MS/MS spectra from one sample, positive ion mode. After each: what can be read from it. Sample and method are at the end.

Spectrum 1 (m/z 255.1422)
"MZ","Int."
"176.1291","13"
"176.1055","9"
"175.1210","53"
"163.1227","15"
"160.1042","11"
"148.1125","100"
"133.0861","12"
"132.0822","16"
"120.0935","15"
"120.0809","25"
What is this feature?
No annotation. Eluted at 5.9 min.

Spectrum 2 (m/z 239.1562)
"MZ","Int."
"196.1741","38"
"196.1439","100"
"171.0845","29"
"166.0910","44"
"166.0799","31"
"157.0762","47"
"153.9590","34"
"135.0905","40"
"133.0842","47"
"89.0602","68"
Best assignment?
Unknown. Eluted at 6.2 min.

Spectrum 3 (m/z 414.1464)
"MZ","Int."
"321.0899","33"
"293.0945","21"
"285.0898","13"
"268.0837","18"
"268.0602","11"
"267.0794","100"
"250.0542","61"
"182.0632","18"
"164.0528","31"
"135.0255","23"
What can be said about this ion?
Candidate ion formulas, none certain: C15H28NO10S+, score 0.17. Eluted at 6.4 min.

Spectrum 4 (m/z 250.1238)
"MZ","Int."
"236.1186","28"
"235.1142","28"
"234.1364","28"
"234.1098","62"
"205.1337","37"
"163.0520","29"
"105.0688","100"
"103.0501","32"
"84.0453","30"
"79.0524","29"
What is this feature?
By mass alone: 84.0453 C4H6NO+. Eluted at 7.0 min.

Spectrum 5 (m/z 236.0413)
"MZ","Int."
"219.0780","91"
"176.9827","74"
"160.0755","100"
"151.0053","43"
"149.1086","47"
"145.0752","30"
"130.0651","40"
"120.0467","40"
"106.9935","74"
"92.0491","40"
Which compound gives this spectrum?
Not annotated. Eluted at 6.5 min.

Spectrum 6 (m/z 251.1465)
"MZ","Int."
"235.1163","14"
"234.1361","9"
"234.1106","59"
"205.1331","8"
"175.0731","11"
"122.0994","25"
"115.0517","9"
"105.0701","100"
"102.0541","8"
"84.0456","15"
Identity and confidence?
By mass alone: 102.0541 C4H8NO2+, 84.0456 C4H6NO+. Eluted at 7.1 min.

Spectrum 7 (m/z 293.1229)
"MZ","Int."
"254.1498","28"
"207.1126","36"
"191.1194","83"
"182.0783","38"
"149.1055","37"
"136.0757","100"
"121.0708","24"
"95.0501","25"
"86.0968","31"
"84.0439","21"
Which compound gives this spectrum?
By mass alone: 86.0968 C5H12N+. Eluted at 6.4 min.

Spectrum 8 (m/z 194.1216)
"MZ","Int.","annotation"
"194.1211","44",""
"192.1342","18",""
"158.0342","9",""
"146.0576","21",""
"136.0463","16",""
"135.0475","100",""
"133.0634","36","C9H9O+ (C2H7NO lost)"
"107.0493","78","C7H7O+ (C4H9NO lost)"
"105.0695","49","C8H9+ (C3H7NO2 lost)"
"89.0385","19","C7H5+ (C4H11NO2 lost)"
What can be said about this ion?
Composition C11H16NO2+; not identified further. A better scan would help confirm this. Confidence 0.96. Eluted at 6.1 min.

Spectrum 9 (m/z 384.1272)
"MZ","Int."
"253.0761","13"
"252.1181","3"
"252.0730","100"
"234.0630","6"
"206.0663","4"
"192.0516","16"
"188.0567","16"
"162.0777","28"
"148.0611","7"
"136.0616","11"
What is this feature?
Candidate ion formulas, none certain: C16H22N3O6S+, score 0.09. Eluted at 5.8 min.

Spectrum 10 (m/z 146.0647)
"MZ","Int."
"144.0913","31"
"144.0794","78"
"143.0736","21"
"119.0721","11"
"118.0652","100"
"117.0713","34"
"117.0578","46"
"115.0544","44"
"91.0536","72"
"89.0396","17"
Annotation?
Best ion formula, uncertain: C6H12NOS+. The call may need more than this one scan. Some main peaks are unassigned, so the spectrum may be mixed. Eluted at 6.2 min.

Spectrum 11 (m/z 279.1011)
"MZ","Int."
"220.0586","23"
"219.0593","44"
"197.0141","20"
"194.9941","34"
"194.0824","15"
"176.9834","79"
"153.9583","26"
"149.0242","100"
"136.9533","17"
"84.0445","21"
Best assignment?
Not annotated. Eluted at 6.7 min.

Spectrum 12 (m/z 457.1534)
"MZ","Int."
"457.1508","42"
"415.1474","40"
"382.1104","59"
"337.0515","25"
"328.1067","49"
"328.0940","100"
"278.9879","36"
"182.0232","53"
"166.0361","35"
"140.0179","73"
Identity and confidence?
Precursor loses C5H7NO3 to 328.1067. Eluted at 6.0 min.

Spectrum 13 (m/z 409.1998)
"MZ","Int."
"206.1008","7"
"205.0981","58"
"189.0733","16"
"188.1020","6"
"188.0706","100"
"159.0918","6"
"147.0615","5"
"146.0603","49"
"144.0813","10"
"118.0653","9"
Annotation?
No annotation. Eluted at 6.2 min.

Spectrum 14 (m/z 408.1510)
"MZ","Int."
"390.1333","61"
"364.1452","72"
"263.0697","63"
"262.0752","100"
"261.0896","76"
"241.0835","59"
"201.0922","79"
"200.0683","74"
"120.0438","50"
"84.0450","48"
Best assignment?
Precursor loses C12H20O10 to 84.0450. By mass alone: 84.0450 C4H6NO+. Eluted at 5.7 min.

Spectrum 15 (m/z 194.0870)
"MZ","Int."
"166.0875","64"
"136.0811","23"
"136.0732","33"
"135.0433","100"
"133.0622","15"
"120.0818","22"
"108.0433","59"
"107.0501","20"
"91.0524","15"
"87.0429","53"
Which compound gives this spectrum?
By mass alone: 87.0429 C4H7O2+. Eluted at 7.2 min.

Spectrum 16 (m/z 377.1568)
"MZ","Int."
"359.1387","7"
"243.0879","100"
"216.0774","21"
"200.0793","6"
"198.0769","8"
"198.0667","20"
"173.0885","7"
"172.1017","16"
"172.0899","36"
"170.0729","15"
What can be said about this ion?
Candidate ion formulas, none certain: C19H25N2O4S+, score 0.20. Eluted at 7.2 min.

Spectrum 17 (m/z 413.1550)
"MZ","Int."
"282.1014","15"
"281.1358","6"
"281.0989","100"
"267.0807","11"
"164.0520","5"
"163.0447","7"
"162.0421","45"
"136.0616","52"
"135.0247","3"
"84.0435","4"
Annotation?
Candidate ion formulas, none certain: C22H25N2O4S+, score 0.17. Eluted at 6.5 min.

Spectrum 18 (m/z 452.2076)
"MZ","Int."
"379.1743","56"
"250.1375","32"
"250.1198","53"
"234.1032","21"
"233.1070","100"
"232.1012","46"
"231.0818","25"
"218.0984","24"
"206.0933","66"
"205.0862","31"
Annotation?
Candidate ion formulas, none certain: C21H30N3O8+, score 0.08. Eluted at 6.8 min.

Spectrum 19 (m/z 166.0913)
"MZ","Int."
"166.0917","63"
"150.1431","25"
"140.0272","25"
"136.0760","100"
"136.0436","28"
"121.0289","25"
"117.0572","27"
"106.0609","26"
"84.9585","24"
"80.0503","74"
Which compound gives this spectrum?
Not annotated. Eluted at 7.2 min.

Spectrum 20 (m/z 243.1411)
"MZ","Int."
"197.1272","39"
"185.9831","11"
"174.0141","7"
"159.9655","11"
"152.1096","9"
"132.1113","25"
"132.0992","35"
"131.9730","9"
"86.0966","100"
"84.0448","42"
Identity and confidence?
By mass alone: 86.0966 C5H12N+. Eluted at 7.4 min.

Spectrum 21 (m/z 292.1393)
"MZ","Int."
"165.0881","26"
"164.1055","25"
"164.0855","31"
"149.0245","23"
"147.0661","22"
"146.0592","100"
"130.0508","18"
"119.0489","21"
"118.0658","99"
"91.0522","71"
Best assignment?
Not annotated. Eluted at 5.9 min.

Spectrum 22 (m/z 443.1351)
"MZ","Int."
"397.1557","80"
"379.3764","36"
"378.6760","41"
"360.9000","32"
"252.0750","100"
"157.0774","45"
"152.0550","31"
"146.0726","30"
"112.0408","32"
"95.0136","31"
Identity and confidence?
By mass alone: 112.0408 C5H6NO2+. Eluted at 5.8 min.

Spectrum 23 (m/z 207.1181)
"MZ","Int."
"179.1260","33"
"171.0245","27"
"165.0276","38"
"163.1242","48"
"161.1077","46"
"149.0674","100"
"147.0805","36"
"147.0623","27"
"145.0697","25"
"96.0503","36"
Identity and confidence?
No confident match or formula. Eluted at 5.9 min.

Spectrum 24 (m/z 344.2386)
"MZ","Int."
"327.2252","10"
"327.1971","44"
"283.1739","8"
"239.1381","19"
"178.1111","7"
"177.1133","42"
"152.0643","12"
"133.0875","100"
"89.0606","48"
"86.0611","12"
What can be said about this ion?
By mass alone: 89.0606 C4H9O2+, 86.0611 C4H8NO+. Eluted at 6.9 min.

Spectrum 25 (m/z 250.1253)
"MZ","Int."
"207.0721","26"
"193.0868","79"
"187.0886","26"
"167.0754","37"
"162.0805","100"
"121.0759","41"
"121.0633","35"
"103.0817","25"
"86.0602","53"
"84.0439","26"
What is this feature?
By mass alone: 86.0602 C4H8NO+. Eluted at 5.8 min.

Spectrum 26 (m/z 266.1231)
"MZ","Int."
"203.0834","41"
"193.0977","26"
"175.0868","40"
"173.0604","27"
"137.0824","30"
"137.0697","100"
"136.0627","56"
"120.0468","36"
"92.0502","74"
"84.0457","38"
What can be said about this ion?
By mass alone: 84.0457 C4H6NO+. Eluted at 7.3 min.

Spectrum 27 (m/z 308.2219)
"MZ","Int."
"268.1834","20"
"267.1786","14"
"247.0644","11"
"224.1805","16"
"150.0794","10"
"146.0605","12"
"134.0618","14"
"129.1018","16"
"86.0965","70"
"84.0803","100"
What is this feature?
By mass alone: 86.0965 C5H12N+, 84.0803 C5H10N+. Eluted at 6.1 min.

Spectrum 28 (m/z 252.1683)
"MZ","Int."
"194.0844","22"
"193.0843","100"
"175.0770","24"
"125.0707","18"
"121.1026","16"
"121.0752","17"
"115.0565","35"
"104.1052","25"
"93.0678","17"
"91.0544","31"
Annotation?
Not annotated. Eluted at 6.0 min.

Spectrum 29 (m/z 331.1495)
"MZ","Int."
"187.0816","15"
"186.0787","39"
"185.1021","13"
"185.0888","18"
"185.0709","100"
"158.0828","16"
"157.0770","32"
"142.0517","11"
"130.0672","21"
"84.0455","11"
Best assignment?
Precursor loses C6H10O4 to 185.0888. By mass alone: 84.0455 C4H6NO+. Eluted at 6.7 min.

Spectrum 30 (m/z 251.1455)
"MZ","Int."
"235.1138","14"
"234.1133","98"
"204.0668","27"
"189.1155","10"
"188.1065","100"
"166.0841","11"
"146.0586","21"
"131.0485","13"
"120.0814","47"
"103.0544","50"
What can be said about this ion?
Unassigned. Eluted at 6.6 min.
